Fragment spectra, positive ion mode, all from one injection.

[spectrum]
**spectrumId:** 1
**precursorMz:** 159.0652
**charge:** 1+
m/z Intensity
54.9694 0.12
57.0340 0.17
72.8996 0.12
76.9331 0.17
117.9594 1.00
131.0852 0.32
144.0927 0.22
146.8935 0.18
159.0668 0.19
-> Ion formula probably C7H11O4+. This scan alone may not settle the call. Observed at 182 s.

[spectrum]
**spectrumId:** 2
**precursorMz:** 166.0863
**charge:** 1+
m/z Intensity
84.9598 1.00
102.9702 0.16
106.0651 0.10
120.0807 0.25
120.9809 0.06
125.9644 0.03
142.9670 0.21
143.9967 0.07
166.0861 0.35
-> Ion formula C9H12NO2+; adduct and structure open. Much of the strong signal is not assigned to this ion. Observed at 183 s.

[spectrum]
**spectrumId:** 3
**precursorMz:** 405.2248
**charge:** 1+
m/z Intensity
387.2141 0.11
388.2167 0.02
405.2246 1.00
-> Ion C21H34NaO6+, likely [M+Na]+ of C21H34O6; structure open. Observed at 183 s.
Annotated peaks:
  405.2246: C21H34NaO6+ (precursor)
  387.2141: C21H32NaO5+ (loss of H2O)
Structure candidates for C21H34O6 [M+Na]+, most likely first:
  Sarcostin, CC(O)C1(O)CCC2(O)C3(O)CC=C4CC(O)CCC4(C)C3CC(O)C12C: 0.16
  CC(O)C1(O)CCC2(O)C3CC=C4CC(O)CCC4(C)C3C(O)C2(O)C1C: 0.03
  something else: 0.81

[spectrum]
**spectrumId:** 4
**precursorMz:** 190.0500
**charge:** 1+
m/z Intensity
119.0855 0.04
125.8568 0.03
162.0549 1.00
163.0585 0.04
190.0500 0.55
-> Ion C10H8NO3+, likely [M+H]+ of C10H7NO3; structure open. Observed at 186 s.
Annotated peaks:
  190.0500: C10H8NO3+ (precursor)
  162.0549: C9H8NO2+ (loss of CO)
Structure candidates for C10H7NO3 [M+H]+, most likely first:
  Kynurenic acid, O=C(O)c1cc(=O)c2ccccc2[nH]1: 0.38
  (8-hydroxyquinolin-2-yl) formate, O=COc1ccc2cccc(O)c2n1: 0.07
  something else: 0.55

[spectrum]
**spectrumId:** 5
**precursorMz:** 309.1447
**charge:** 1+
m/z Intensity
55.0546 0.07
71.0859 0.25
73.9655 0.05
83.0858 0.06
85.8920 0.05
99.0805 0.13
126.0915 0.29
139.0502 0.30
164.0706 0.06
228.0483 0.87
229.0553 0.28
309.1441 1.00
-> Ion formula C15H21N2O5+; adduct and structure open. This scan alone may not settle the call. Observed at 187 s.

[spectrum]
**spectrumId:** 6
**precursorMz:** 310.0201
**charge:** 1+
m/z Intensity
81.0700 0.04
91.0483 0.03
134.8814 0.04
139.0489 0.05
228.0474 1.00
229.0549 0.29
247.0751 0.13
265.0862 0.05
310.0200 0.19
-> Ion formula probably C13H12NO4S2+. Observed at 188 s.
Annotated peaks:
  310.0200: C13H12NO4S2+ (precursor)
  229.0549: C13H11NOS+•
  228.0474: C13H10NOS+ (loss of H2O3S)

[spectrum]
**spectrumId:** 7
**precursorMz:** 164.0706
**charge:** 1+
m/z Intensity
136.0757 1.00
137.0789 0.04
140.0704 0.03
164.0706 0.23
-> Ion formula C9H10NO2+; adduct and structure open. This scan alone may not settle the call. Observed at 189 s.
Annotated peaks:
  164.0706: C9H10NO2+ (precursor)
  136.0757: C8H10NO+ (loss of CO)

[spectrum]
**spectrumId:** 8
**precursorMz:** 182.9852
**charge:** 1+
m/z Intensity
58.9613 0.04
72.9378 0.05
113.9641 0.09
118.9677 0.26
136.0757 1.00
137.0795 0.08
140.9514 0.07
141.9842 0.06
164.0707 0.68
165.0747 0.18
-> Reads as inorganic or metal-containing ion. This scan alone may not settle the call. Observed at 190 s.

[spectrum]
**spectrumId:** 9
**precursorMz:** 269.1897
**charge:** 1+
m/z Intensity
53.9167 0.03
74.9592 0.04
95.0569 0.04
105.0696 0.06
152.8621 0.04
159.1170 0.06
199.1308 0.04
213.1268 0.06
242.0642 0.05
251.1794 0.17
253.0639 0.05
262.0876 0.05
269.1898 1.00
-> Ion formula probably C19H25O+. Observed at 191 s.

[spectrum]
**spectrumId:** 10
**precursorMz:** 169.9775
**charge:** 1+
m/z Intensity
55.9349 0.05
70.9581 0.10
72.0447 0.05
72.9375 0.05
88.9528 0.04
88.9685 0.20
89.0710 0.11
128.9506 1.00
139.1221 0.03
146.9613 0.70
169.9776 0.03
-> Reads as inorganic or metal-containing ion. Observed at 192 s.

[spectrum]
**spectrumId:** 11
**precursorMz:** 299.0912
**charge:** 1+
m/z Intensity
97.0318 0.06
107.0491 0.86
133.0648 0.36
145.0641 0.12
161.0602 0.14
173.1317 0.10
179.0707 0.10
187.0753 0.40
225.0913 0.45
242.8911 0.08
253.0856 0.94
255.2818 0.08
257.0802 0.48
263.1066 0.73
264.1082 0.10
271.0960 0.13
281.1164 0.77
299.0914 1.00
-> Ion C17H15O5+, likely [M+H]+ of C17H14O5; structure open. Observed at 194 s.
Annotated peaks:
  299.0914: C17H15O5+ (precursor)
  271.0960: C16H15O4+ (loss of CO)
  257.0802: C15H13O4+ (loss of C2H2O)
  253.0856: C16H13O3+ (loss of CH2O2)
  225.0913: C15H13O2+ (loss of C2H2O3)
  187.0753: C12H11O2+
  179.0707: C10H11O3+
  161.0602: C10H9O2+
  145.0641: C10H9O+
  133.0648: C9H9O+
  107.0491: C7H7O+

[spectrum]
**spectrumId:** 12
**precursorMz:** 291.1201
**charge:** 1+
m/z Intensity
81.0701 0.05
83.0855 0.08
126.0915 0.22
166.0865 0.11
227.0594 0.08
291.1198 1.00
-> Ion formula probably C14H20NaO5+. This scan alone may not settle the call. Observed at 195 s.

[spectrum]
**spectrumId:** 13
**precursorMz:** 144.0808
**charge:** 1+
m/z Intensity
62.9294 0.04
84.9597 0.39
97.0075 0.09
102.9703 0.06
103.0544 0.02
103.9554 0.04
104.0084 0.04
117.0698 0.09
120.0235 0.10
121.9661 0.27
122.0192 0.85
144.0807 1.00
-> Ion formula C10H10N+; adduct and structure open. Possibly formed in the source. Much of the strong signal is not assigned to this ion. Observed at 196 s.

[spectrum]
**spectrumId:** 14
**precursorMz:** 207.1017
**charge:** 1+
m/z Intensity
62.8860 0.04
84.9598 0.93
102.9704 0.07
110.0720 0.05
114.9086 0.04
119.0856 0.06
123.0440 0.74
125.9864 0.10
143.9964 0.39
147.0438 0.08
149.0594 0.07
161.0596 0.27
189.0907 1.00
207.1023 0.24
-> Ion C12H15O3+, likely [M+H]+ of C12H14O3; structure open. Observed at 197 s.
Annotated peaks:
  207.1023: C12H15O3+ (precursor)
  189.0907: C12H13O2+ (loss of H2O)
  161.0596: C10H9O2+ (loss of C2H6O)
  149.0594: C9H9O2+ (loss of C3H6O)
  147.0438: C9H7O2+ (loss of C3H8O)
  123.0440: C7H7O2+ (loss of C5H8O)
  119.0856: C9H11+ (loss of C3H4O3)
Structure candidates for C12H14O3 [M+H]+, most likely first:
  CC12CCC(Cc3cc(O)c(O)cc31)O2: 0.07
  spiro[3,4-dihydrochromene-2,2'-oxolane]-6-ol, Oc1ccc2c(c1)CCC1(CCCO1)O2: 0.05
  Bruguierol C, CC12CCC(Cc3cc(O)cc(O)c31)O2: 0.04
  something else: 0.84

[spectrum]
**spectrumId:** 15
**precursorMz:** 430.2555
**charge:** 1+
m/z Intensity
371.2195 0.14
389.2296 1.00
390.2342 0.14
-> Ion formula probably C23H37NNaO5+. Another ion of the same compound would help confirm this. Observed at 198 s.
Annotated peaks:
  389.2296: C21H34NaO5+ (loss of C2H3N)
  371.2195: C21H32NaO4+ (loss of C2H5NO)

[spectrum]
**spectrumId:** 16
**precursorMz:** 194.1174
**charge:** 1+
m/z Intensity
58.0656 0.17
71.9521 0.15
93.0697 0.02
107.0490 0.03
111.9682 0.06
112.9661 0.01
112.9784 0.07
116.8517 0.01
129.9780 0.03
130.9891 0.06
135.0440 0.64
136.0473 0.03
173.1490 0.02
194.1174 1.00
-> Ion C11H16NO2+, likely [M]+ of C11H16NO2; structure open. Observed at 199 s.
Annotated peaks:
  194.1174: C11H16NO2+ (precursor)
  135.0440: C8H7O2+ (loss of C3H9N)
  107.0490: C7H7O+ (loss of C4H9NO)
  58.0656: C3H8N+
Structure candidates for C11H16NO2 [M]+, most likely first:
  (4-carboxyphenyl)methyl-trimethylazanium, C[N+](C)(C)Cc1ccc(C(=O)O)cc1: 0.48
  (3-carboxyphenyl)methyl-trimethylazanium, C[N+](C)(C)Cc1cccc(C(=O)O)c1: 0.03
  something else: 0.49

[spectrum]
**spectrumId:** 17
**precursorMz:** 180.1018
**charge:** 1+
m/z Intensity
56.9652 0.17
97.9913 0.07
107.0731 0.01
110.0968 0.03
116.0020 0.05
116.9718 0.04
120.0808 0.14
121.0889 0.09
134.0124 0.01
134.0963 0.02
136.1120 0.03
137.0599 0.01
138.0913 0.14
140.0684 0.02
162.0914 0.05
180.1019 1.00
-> Ion formula C10H14NO2+; adduct and structure open. Observed at 200 s.
Annotated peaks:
  180.1019: C10H14NO2+ (precursor)
  162.0914: C10H12NO+ (loss of H2O)
  138.0913: C8H12NO+ (loss of C2H2O)
  136.1120: C9H14N+ (loss of CO2)
  134.0963: C9H12N+ (loss of CH2O2)
  121.0889: C8H11N+•
  120.0808: C8H10N+ (loss of C2H4O2)
  110.0968: C7H12N+ (loss of C3H2O2)

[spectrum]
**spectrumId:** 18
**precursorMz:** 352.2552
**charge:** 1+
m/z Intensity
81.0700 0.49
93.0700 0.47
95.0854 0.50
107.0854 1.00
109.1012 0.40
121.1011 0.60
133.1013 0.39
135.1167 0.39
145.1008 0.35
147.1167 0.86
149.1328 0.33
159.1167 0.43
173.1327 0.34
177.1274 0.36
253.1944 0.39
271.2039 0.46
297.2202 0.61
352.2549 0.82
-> By mass alone: 149.1328 C11H17+, 147.1167 C11H15+, 145.1008 C11H13+, 135.1167 C10H15+, 133.1013 C10H13+, 121.1011 C9H13+, 109.1012 C8H13+, 107.0854 C8H11+, 95.0854 C7H11+, 93.0700 C7H9+, 81.0700 C6H9+. Observed at 200 s.

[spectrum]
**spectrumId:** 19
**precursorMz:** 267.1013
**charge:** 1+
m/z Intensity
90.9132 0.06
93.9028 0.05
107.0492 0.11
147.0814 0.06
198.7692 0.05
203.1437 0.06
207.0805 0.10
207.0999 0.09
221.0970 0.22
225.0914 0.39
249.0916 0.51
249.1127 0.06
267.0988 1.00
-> Losses from the precursor: H2O to 249.0916, C2H2O to 225.0914, CH2O2 to 221.0970, C2H4O2 to 207.0805. By mass alone: 107.0492 C7H7O+. Observed at 203 s.

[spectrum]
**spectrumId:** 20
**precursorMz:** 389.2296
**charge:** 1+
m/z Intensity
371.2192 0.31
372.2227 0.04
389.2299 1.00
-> Tentatively Arbaprostil, CCCCCC(C)(O)C=CC1C(O)CC(=O)C1CC=CCCCC(=O)O (C21H34O5, [M+Na]+). Observed at 204 s.
Annotated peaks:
  389.2299: C21H34NaO5+ (precursor)
  371.2192: C21H32NaO4+ (loss of H2O)
Structure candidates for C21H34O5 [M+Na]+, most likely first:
  Arbaprostil, CCCCCC(C)(O)C=CC1C(O)CC(=O)C1CC=CCCCC(=O)O: 0.65
  Prostaglandin E2 methyl ester, CCCCCC(O)C=CC1C(O)CC(=O)C1CC=CCCCC(=O)OC: 0.04
  CCCCCC(O)C=CC1C(CCCCCCC(=O)O)=C(C=O)CC1O: 0.03
  something else: 0.28

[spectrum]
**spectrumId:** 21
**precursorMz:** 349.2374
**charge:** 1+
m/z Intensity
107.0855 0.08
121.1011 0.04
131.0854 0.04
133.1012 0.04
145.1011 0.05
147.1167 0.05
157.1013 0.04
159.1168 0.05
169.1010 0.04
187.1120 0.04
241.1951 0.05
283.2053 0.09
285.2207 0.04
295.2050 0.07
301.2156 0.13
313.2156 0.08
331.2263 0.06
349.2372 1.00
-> Tentatively Alfadolone, CC12CC(=O)C3C(CCC4CC(O)CCC43C)C1CCC2C(=O)CO (C21H32O4, [M+H]+). Observed at 204 s.
Annotated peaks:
  349.2372: C21H33O4+ (precursor)
  331.2263: C21H31O3+ (loss of H2O)
  313.2156: C21H29O2+ (loss of 2 H2O)
  301.2156: C20H29O2+ (loss of CH4O2)
  295.2050: C21H27O+ (loss of 3 H2O)
  285.2207: C20H29O+ (loss of CH2O2 + H2O)
  283.2053: C20H27O+ (loss of CH6O3)
  241.1951: C18H25+
  187.1120: C13H15O+
  169.1010: C13H13+
  159.1168: C12H15+
  157.1013: C12H13+
  147.1167: C11H15+
  145.1011: C11H13+
  133.1012: C10H13+
  131.0854: C10H11+
  121.1011: C9H13+
  107.0855: C8H11+
Structure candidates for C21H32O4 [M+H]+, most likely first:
  Alfadolone, CC12CC(=O)C3C(CCC4CC(O)CCC43C)C1CCC2C(=O)CO: 0.61
  CC(=O)C1(O)CCC2C3CCC4CC(O)CCC4(C)C3C(=O)CC21C: 0.07
  CC12CCCCC1CCC1C2C2CC3(C(O)O2)C(C(=O)CO)CCC13: 0.05
  CC12CCC(O)CC1CCC1C2C(=O)CC2(C)C1CCC(=O)C2(C)O: 0.04
  something else: 0.23

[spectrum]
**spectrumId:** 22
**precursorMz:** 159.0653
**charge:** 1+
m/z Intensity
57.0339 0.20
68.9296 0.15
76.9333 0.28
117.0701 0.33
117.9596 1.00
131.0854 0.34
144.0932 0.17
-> Ion formula probably C7H11O4+. This scan alone may not settle the call. Observed at 207 s.

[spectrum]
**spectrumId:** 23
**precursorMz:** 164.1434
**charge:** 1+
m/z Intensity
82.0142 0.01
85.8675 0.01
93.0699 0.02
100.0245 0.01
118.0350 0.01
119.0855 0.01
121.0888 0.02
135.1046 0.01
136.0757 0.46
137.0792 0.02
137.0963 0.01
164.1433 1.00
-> Ion formula C11H18N+; adduct and structure open. Observed at 208 s.

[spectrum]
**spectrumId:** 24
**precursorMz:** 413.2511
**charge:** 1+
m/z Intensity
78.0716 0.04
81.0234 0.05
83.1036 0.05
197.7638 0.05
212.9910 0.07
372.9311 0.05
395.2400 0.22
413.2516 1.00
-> Candidate ion formulas, none certain: C20H38NaO7+, score 0.23. Losses from the precursor: H2O to 395.2400. Observed at 209 s.

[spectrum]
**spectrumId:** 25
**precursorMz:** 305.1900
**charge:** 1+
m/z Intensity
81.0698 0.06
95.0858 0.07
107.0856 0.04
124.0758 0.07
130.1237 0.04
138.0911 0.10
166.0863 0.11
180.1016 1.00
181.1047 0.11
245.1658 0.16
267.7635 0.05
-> By mass alone: 95.0858 C7H11+, 81.0698 C6H9+. Observed at 209 s.

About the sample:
Species: Rattus
Instrument: Q Exactive
Preparation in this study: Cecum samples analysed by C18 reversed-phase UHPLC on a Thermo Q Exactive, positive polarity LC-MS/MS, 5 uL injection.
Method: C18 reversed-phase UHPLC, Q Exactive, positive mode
Material: cecum
Project: SEED - Rat Cecum
Tags: SEED, CMI, rat, cecum
MassIVE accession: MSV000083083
